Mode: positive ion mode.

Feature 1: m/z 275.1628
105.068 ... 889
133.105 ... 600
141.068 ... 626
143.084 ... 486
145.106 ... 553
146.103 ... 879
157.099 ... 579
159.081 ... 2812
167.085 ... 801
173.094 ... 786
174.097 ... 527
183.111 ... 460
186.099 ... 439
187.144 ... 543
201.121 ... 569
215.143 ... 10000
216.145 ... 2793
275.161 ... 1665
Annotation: Ion formula probably C17H23O3+. This scan alone may not settle the call. Retention 3.4 min.
Annotated peaks: 275.161: precursor; 215.143: C15H19O+ (loss of C2H4O2); 159.081: C11H11O+

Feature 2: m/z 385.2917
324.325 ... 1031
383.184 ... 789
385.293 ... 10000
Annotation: Composition C20H42NaO5+; not identified further. Another ion of the same compound would help confirm this. Retention 6.5 min.

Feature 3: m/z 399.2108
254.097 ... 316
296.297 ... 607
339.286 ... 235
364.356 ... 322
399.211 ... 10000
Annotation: Ion formula probably C23H31N2O2S+. Retention 8.5 min.

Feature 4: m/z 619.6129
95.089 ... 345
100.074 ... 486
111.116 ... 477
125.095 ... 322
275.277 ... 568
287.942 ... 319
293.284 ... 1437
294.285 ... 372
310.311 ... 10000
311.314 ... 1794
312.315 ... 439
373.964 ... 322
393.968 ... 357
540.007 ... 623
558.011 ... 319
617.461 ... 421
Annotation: Tentatively the lipid FA 20:1 amide (C20H39NO, [2M+H]+). Another ion of the same compound would help confirm this. Retention 9.0 min.
Annotated peaks: 310.311: C20H40NO+; 293.284: C20H37O+; 111.116: C8H15+

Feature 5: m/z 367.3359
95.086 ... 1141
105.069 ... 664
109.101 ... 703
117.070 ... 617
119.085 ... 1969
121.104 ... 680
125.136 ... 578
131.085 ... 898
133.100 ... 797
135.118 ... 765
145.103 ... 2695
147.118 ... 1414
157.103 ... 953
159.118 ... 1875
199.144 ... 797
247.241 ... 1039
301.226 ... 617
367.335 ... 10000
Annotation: Composition C27H43+; not identified further. Retention 9.1 min.
Annotated peaks: 367.335: precursor; 247.241: C18H31+; 159.118: C12H15+; 135.118: C10H15+; 133.100: C10H13+; 131.085: C10H11+; 119.085: C9H11+; 117.070: C9H9+; 109.101: C8H13+; 105.069: C8H9+; 95.086: C7H11+

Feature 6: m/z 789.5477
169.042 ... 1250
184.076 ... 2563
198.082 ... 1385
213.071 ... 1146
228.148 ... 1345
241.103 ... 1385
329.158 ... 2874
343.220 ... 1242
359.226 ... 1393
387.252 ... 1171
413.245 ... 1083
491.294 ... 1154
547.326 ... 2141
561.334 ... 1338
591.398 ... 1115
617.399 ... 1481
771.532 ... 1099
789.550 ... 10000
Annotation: Mass differences fit H2O to 771.532. No confident formula. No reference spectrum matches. Retention 10.5 min.

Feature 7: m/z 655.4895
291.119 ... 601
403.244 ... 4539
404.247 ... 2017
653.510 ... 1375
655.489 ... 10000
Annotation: Ion formula probably C39H68NaO6+. Retention 11.2 min.
Annotated peaks: 655.489: precursor; 403.244: C22H36NaO5+; 291.119: C14H20NaO5+

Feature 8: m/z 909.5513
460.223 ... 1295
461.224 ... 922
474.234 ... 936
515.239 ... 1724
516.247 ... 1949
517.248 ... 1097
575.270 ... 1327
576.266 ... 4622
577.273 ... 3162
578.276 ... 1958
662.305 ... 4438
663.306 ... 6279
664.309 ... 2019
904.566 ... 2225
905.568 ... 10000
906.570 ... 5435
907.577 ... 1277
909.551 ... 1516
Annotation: Ion formula probably C55H74N4NaO6+. Another ion of the same compound would help confirm this. Retention 11.5 min.
Annotated peaks: 909.551: precursor; 663.306: C43H44NaO5+; 578.276: C37H37N3NaO2+; 576.266: C39H37NaO3+•; 575.270: C38H36N2NaO2+

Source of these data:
Organism: Cyanobacteria
Mass spectrometer: maXis
Title: Cyanobacteria Plate 32 33 34
